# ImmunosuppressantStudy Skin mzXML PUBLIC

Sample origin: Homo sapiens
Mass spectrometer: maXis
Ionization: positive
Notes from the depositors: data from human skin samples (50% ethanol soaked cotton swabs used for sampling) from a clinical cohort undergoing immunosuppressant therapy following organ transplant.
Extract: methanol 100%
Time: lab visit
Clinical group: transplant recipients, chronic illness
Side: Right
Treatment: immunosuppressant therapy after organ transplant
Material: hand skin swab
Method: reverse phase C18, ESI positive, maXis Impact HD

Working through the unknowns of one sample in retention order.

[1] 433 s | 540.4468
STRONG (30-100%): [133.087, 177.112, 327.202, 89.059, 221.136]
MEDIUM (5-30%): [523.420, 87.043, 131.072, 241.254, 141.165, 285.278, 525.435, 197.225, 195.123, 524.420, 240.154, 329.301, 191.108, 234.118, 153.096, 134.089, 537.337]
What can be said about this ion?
C28H62NO8+; most likely C28H58O8 as [M+NH4]+. No structure assigned. Class: Organooxygen compounds. (p = 0.75).
Chance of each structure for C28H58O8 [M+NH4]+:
  43% CCCCCCCCCCCCCCOCCOCCOCCOCCOCCOCCOCCO
  57% something else
Peak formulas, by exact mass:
  87.043: C4H7O2+
  141.165: C10H21+
  191.108: C12H15O2+
  195.123: C8H19O5+
  241.254: C16H33O+
  285.278: C18H37O2+
  327.202: C14H31O8+
  523.420: C28H59O8+

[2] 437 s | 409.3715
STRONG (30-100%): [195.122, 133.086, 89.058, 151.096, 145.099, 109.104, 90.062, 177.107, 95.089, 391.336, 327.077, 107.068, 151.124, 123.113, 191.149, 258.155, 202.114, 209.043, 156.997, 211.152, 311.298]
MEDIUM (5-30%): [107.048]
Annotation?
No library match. No formula scored well. Fragments with one fitting formula: 151.124 C9H15N2+, 133.086 C6H13O3+. Often a marker: 133.086 (polyethylene glycol unit); isomers are possible.

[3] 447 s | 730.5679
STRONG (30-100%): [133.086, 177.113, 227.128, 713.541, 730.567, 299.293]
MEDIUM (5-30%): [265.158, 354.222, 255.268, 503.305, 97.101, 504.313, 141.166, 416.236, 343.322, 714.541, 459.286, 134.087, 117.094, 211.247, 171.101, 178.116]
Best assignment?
C37H80NO12+; most likely C37H76O12 as [M+NH4]+. No structure assigned. (p = 0.75).
Chance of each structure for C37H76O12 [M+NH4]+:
  14% CCCCCCCCCCCCCCCOCCOCCOCCOCCOCCOCCOCCOCCOCCOCCOCCO
  5% CCCCCCCCOCCOCCOCCOCCOCCOCCOCCOCCOCCOCCOCCOCCCCCCC
  81% something else
Peak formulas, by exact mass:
  97.101: C7H13+
  133.086: C6H13O3+
  171.101: C9H15O3+
  177.113: C8H17O4+
  227.128: C12H19O4+
  255.268: C17H35O+
  265.158: C19H21O+
  299.293: C19H39O2+
  343.322: C21H43O3+
  503.305: C22H47O12+
  713.541: C37H77O12+
  714.541: C36H76NO12+
  730.567: precursor

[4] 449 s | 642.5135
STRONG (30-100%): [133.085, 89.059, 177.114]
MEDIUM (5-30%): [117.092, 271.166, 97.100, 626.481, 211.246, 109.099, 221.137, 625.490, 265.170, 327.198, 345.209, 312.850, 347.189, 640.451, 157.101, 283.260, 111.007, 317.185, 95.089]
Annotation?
Best ion formula, uncertain: C33H72NO10+. Class: Organooxygen compounds. (p = 0.83).
Peak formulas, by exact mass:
  89.059: C4H9O2+
  111.007: C5H3O3+
  117.092: C6H13O2+
  133.085: C6H13O3+
  157.101: C12H13+
  177.114: C11H15NO+•
  221.137: C10H21O5+
  625.490: C33H69O10+
  626.481: C32H68NO10+

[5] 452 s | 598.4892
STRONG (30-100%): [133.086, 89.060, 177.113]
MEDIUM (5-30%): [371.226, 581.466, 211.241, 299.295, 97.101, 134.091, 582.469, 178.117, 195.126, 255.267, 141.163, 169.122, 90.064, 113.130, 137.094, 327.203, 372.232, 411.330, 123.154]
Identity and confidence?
Best ion formula, uncertain: C31H68NO9+. (p = 0.65).
Chance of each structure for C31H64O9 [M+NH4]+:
  15% CCCCCCCCCCCCCCCOCCOCCOCCOCCOCCOCCOCCOCCO
  85% something else
Peak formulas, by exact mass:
  97.101: C7H13+
  141.163: C10H21+
  169.122: C10H17O2+
  195.126: C11H17NO2+•
  211.241: C15H31+
  255.267: C17H35O+
  299.295: C19H39O2+
  327.203: C14H31O8+
  371.226: C16H35O9+

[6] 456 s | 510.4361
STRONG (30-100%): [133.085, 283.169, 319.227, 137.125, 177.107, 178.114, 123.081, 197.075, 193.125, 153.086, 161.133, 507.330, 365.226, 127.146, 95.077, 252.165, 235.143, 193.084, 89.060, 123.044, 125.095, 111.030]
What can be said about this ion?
Best ion formula, uncertain: C27H60NO7+. A better scan would help confirm this.

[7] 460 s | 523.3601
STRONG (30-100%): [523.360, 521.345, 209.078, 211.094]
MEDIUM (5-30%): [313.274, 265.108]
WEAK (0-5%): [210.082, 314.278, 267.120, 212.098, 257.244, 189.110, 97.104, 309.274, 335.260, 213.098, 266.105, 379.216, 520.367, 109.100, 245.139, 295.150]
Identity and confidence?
The ion is C28H52NaO7+. (p = 1.00).
Peak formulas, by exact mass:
  209.078: C9H14NaO4+
  211.094: C9H16NaO4+
  267.120: C12H20NaO5+
  313.274: C19H37O3+
  335.260: C21H35O3+
  523.360: precursor

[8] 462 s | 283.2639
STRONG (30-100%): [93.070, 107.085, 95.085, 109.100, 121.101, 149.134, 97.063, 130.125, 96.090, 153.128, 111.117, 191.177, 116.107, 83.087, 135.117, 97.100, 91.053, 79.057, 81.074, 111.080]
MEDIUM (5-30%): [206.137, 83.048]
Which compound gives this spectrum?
The ion is C18H35O2+. A better scan would help confirm this.

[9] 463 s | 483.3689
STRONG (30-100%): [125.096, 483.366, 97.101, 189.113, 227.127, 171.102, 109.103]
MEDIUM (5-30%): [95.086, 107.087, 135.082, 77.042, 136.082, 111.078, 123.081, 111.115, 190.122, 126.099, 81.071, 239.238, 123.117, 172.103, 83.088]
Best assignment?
Best ion formula, uncertain: C28H51O6+. May be an in-source fragment. (p = 0.76).
Peak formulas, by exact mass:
  81.071: C6H9+
  95.086: C7H11+
  97.101: C7H13+
  107.087: C8H11+
  123.081: C8H11O+
  123.117: C9H15+
  125.096: C8H13O+
  171.102: C9H15O3+
  189.113: C9H17O4+
  227.127: C12H19O4+
  239.238: C16H31O+
  483.366: precursor

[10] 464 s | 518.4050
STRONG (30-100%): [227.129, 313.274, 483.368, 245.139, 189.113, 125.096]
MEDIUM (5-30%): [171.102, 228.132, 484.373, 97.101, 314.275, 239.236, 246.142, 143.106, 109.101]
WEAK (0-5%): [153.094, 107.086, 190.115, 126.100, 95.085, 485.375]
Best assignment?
Best ion formula, uncertain: C28H56NO7+.
Peak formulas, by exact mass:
  97.101: C7H13+
  107.086: C8H11+
  109.101: C8H13+
  125.096: C8H13O+
  143.106: C8H15O2+
  171.102: C9H15O3+
  189.113: C9H17O4+
  227.129: C12H19O4+
  239.236: C16H31O+
  245.139: C12H21O5+
  313.274: C19H37O3+
  483.368: C28H51O6+

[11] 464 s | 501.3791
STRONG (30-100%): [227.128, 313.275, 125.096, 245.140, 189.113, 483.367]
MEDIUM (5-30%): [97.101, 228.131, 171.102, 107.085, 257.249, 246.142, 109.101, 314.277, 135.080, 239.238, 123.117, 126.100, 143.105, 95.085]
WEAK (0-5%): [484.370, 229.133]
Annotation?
Best ion formula, uncertain: C28H53O7+.
Peak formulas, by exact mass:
  95.085: C7H11+
  97.101: C7H13+
  107.085: C8H11+
  109.101: C8H13+
  123.117: C9H15+
  125.096: C8H13O+
  135.080: C9H11O+
  171.102: C9H15O3+
  189.113: C9H17O4+
  227.128: C12H19O4+
  239.238: C16H31O+
  245.140: C12H21O5+
  257.249: C16H33O2+
  313.275: C19H37O3+
  483.367: C28H51O6+

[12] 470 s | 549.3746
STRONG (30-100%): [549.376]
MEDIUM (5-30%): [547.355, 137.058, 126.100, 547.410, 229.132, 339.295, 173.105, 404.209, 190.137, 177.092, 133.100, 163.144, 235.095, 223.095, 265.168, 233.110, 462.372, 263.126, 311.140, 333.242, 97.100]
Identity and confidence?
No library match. No formula scored well. Fragments with one fitting formula: 163.144 C7H19N2O2+.

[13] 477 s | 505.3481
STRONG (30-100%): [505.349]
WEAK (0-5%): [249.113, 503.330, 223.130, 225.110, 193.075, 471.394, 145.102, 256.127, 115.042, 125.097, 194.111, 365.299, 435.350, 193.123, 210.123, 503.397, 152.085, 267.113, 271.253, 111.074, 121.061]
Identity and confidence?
Best ion formula, uncertain: C28H50NaO6+. A better scan would help confirm this.

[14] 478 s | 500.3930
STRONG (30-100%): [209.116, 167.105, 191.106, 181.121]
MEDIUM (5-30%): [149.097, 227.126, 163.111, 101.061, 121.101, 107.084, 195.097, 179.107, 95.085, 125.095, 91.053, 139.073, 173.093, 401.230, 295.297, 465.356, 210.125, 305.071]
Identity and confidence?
C28H54NO6+; most likely C28H50O6 as [M+NH4]+. No structure assigned. (p = 0.89).
Peak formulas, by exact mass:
  91.053: C7H7+
  95.085: C7H11+
  101.061: C5H9O2+
  121.101: C9H13+
  163.111: C11H15O+
  179.107: C11H15O2+
  181.121: C11H17O2+
  191.106: C12H15O2+
  209.116: C12H17O3+
  465.356: C28H49O5+

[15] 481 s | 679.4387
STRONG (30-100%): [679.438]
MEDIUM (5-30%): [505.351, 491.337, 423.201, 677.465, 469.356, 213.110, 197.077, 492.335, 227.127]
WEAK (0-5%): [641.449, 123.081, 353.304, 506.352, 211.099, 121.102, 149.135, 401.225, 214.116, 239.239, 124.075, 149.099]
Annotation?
Best ion formula, uncertain: C36H64NaO10+.
Peak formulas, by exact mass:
  121.102: C9H13+
  123.081: C8H11O+
  213.110: C9H18NaO4+
  227.127: C12H19O4+
  423.201: C20H32NaO8+
  679.438: precursor

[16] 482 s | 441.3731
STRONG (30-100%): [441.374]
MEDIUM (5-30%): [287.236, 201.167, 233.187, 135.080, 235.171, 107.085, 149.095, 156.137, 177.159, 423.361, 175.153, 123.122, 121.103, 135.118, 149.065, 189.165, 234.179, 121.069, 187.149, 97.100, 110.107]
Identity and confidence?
C30H49O2+; most likely C30H48O2 as [M+H]+. No structure assigned.

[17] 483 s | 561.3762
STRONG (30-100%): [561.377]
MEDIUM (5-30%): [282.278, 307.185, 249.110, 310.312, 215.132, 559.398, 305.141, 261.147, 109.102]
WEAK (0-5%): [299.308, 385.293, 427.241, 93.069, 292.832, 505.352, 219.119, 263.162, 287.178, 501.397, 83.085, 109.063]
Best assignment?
Best ion formula, uncertain: C31H54NaO7+. A better scan would help confirm this.

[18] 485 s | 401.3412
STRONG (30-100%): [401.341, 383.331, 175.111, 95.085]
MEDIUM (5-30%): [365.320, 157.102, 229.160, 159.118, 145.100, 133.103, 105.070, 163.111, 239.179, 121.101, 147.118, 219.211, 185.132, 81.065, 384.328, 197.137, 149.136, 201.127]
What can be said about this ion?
C27H45O2+; most likely C27H44O2 as [M+H]+. No structure assigned. (p = 0.85).
Chance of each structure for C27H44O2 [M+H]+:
  30% 7-Oxocholesterol, CC(C)CCCC(C)C1CCC2C3C(=O)C=C4CC(O)CCC4(C)C3CCC12C
  16% alfacalcidol, C=C1C(=CC=C2CCCC3(C)C2CCC3C(C)CCCC(C)C)CC(O)CC1O
  4% CC(C)CCCC(C)C1CCC2=C3CC(O)C4CC(=O)CCC4(C)C3CCC21C (in silico)
  3% CC(C)CCCC(C)C1CCC2C3C(C=O)=C4CC(O)CCC4(C)C3CCC12C
  47% something else
Peak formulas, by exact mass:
  95.085: C7H11+
  105.070: C8H9+
  121.101: C9H13+
  147.118: C11H15+
  157.102: C12H13+
  159.118: C12H15+
  163.111: C11H15O+
  175.111: C12H15O+
  185.132: C14H17+
  201.127: C14H17O+
  219.211: C16H27+
  229.160: C16H21O+
  365.320: C27H41+
  383.331: C27H43O+
  401.341: precursor

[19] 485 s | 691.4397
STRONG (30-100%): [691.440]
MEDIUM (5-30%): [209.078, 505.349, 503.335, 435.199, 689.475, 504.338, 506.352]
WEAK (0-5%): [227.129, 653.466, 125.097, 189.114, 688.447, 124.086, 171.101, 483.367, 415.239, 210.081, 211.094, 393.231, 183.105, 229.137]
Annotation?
Best ion formula, uncertain: C37H64NaO10+.
Peak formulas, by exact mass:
  125.097: C8H13O+
  171.101: C9H15O3+
  209.078: C9H14NaO4+
  211.094: C9H16NaO4+
  227.129: C12H19O4+
  435.199: C21H32NaO8+
  505.349: C28H50NaO6+
  691.440: precursor

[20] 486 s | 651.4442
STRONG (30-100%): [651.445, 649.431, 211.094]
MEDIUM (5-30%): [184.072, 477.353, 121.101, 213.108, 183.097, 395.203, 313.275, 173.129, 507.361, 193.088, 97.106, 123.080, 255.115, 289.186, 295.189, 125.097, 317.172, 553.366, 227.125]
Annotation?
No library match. No formula scored well. Fragments with one fitting formula: 121.101 C9H13+.

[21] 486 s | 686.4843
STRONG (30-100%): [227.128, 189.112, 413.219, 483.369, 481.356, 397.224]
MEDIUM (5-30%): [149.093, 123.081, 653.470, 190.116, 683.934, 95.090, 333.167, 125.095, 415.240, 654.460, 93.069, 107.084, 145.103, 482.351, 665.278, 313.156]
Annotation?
Best ion formula, uncertain: C37H68NO10+. (p = 0.59).
Chance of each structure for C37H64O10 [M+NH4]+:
  18% MONENSIN SODIUM (monensin A is shown), CCC1(O)OC(C2CC(C)C(C3(CC)CCC(C4(C)CCC5(CC(O)C(C)C(C(C)C(OC)C(C)C(=O)O)O5)O4)O3)O2)C(C)CC1C
  4% CCC1(C2OC(C3OC(O)(CO)C(C)CC3C)CC2C)CCC(C2(C)CCC3(CC(C)C(C)C(C(C)C(OC)C(C)C(=O)O)O3)O2)O1
  4% CCC1(C2OC(C3OC(O)(CO)C(C)CC3C)CC2C)CCC(C2(C)CCC3(CC(O)C(C)C(C(C)C(OC)C(C)C(C)=O)O3)O2)O1
  74% something else
Peak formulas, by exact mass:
  93.069: C7H9+
  123.081: C8H11O+
  125.095: C8H13O+
  189.112: C9H17O4+
  227.128: C12H19O4+
  397.224: C21H33O7+
  413.219: C21H33O8+
  482.351: C27H48NO6+
  483.369: C28H51O6+
  654.460: C36H64NO9+

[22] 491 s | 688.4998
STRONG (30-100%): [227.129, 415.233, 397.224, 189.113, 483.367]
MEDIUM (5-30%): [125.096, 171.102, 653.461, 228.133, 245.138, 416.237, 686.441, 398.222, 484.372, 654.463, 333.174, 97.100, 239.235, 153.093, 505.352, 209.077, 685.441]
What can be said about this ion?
Best ion formula, uncertain: C37H70NO10+.
Peak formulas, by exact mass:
  97.100: C7H13+
  125.096: C8H13O+
  171.102: C9H15O3+
  189.113: C9H17O4+
  227.129: C12H19O4+
  245.138: C12H21O5+
  415.233: C21H35O8+
  483.367: C28H51O6+
  653.461: C37H65O9+
